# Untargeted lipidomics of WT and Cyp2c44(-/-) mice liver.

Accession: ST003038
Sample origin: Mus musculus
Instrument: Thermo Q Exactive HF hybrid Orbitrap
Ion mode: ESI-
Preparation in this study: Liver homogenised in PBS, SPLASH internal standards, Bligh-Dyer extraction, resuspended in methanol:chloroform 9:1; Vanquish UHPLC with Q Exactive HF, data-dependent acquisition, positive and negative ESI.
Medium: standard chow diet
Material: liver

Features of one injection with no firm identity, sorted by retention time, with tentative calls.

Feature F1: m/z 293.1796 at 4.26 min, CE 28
96.9604 = 24 "HO4S- (C14H28 lost)"
125.0970 = 1 "C8H13O- (C6H16O3S lost)"
185.1188 = 3 "C10H17O3- (C4H12OS lost)"
193.1600 = 1
221.1541 = 1 "C14H21O2- (H8O2S lost)"
236.1058 = 1
249.1863 = 1
249.2195 = 1
293.1791 = 100 "precursor"
Assignment: Ion C14H29O4S-, likely [M-H]- of C14H30O4S; structure open. Likely class: Organic sulfuric acids and derivatives.
Candidates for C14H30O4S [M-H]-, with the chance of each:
  Myristyl sulfate, CCCCCCCCCCCCCCOS(=O)(=O)O: 30%
  sodium-tetradecyl-sulfate, CCCCC(CC)CCC(CC(C)C)OS(=O)(=O)O: 11%
  other: 59%

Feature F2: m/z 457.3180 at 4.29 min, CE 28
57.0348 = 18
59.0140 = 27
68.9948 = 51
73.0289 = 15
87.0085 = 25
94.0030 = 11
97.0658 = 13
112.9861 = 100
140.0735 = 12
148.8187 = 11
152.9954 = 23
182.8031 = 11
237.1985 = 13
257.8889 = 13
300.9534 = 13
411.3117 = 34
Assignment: Best ion formula, uncertain: C25H45O7-. Some main peaks are unassigned, so the spectrum may be mixed. The spectrum may be mixed.

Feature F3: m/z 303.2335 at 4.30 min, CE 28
50.9676 = 1
57.0109 = 1
57.0347 = 3 "C3H5O-"
59.0141 = 7 "C2H3O2-"
73.0289 = 2 "C3H5O2-"
85.0301 = 1 "C4H5O2-"
87.0088 = 3
99.0457 = 1 "C5H7O2-"
113.0612 = 1 "C6H9O2- (C14H22 lost)"
177.0925 = 1 "C11H13O2- (C9H18 lost)"
205.1962 = 1 "C15H25- (C5H6O2 lost)"
239.0917 = 1
257.1026 = 2
258.7242 = 1
259.1221 = 1
259.2439 = 7 "C19H31- (CO2 lost)"
300.9503 = 2
300.9847 = 1
303.2339 = 100 "precursor"
Assignment: Ion C20H31O2-, likely [M-H]- of C20H32O2; structure open. The spectrum may be mixed.

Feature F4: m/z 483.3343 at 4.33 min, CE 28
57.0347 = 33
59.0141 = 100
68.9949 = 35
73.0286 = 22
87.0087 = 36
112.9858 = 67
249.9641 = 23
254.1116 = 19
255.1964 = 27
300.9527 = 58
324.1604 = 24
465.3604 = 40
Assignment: Best ion formula, uncertain: C27H47O7-. A better scan would help confirm this. The spectrum may be mixed.

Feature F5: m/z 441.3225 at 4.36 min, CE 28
57.0347 = 5 "C3H5O-"
59.0139 = 7 "C2H3O2-"
68.9948 = 4
87.0085 = 7 "C3H3O3-"
89.0243 = 6 "C3H5O3-"
99.0456 = 5 "C5H7O2-"
99.9255 = 3
112.9858 = 11
214.0478 = 10
300.9644 = 4
330.0753 = 3
339.2904 = 9 "C21H39O3- (C4H6O3 lost)"
343.2517 = 3
351.2917 = 13 "C22H39O3- (C3H6O3 lost)"
355.2831 = 7
379.1121 = 3
379.3206 = 5
395.3195 = 5
423.3105 = 6 "C25H43O5- (H2O lost)"
441.3216 = 100 "precursor"
Assignment: Composition C25H45O6-; not identified further. A better scan would help confirm this.

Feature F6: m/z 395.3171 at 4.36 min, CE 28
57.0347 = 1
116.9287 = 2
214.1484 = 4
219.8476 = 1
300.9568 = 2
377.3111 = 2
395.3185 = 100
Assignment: Best ion formula, uncertain: C24H43O4-.

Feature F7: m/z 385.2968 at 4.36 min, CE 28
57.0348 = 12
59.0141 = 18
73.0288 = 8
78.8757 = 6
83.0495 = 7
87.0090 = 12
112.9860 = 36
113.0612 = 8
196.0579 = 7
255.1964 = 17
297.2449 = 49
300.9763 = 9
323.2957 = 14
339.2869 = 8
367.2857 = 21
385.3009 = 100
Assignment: Neutral losses: H2O to 367.2857. Low-mass fragments fit 113.0612 C6H9O2-, 87.0090 C3H3O3-, 59.0141 C2H3O2-, 57.0348 C3H5O-. The spectrum may be mixed.

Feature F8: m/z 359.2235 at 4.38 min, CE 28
57.0348 = 43 "C3H5O-"
59.0142 = 82 "C2H3O2-"
87.0089 = 100 "C3H3O3-"
97.0663 = 46 "C6H9O-"
99.0452 = 41 "C5H7O2-"
113.0611 = 50 "C6H9O2-"
139.0777 = 25
214.1628 = 57
215.8174 = 26
300.9813 = 34
313.1665 = 32
Assignment: Best ion formula, uncertain: C22H31O4-. The spectrum may be mixed.

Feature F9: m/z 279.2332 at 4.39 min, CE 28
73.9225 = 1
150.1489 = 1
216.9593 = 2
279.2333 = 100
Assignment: Best ion formula, uncertain: C18H31O2-. Possibly formed in the source.

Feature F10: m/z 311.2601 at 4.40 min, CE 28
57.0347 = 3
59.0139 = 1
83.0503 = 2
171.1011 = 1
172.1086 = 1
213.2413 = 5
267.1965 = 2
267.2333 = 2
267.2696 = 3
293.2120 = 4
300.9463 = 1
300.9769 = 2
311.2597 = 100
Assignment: Best ion formula, uncertain: C19H35O3-. The spectrum may be mixed.

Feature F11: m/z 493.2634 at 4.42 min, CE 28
57.0349 = 4 "C3H5O-"
59.0141 = 3 "C2H3O2-"
61.9882 = 5
96.9604 = 42 "HO4S-"
112.9860 = 4
243.0838 = 2
300.9741 = 9
417.8689 = 2
449.3678 = 3
493.2638 = 100 "precursor"
Assignment: Best ion formula, uncertain: C27H41O6S-.

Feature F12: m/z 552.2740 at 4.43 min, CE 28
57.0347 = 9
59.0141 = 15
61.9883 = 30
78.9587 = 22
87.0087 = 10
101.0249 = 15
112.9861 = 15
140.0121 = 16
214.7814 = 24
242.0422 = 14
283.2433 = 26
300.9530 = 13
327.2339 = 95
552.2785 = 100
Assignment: Low-mass fragments fit 101.0249 C4H5O3-, 87.0087 C3H3O3-, 59.0141 C2H3O2-, 57.0347 C3H5O-.

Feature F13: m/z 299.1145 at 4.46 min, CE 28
57.0348 = 36 "C3H5O-"
59.0140 = 95 "C2H3O2-"
85.0298 = 29 "C4H5O2-"
87.0090 = 100 "C3H3O3-"
99.0458 = 24 "C5H7O2-"
99.9262 = 63
112.9862 = 27
223.8920 = 23
281.1771 = 42
281.2095 = 42
299.1146 = 41 "precursor"
Assignment: Best ion formula, uncertain: C14H19O7-. This ion alone may not settle the call. The spectrum may be mixed.

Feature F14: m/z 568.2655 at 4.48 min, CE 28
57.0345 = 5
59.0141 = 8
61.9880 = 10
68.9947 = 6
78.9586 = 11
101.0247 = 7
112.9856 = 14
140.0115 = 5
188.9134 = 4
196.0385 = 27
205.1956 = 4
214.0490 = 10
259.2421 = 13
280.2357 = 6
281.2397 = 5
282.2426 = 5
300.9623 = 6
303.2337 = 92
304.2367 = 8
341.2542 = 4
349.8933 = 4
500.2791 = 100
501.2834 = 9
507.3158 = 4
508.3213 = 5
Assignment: Low-mass fragments fit 101.0247 C4H5O3-, 59.0141 C2H3O2-.

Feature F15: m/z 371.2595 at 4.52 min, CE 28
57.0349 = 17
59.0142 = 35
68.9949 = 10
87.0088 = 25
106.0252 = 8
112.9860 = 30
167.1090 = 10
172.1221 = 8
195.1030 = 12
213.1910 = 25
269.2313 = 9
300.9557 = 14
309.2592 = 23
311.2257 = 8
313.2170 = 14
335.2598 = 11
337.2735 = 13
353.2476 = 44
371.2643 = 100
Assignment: Composition C24H35O3-; not identified further. The spectrum may be mixed.

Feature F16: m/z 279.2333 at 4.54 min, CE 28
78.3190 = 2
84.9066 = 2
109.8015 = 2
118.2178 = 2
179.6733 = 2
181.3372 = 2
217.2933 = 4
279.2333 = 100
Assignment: Best ion formula, uncertain: C18H31O2-. A better scan would help confirm this.
